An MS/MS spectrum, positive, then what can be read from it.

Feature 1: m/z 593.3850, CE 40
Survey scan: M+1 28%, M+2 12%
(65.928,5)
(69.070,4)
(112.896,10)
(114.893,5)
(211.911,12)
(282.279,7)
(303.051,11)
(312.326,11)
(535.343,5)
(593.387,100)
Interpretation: Low-mass fragments fit 69.070 C5H9+. It comes off at 6.8 min.

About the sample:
Source: Homo sapiens
MS platform: Thermo Orbitrap Exploris 120
Run details: material: whole blood; method: positive ion mode, C18; chromatography: Reversed phase; ACQUITY UPLC BEH C18 (100 x 2.1mm,1.7um)
Title: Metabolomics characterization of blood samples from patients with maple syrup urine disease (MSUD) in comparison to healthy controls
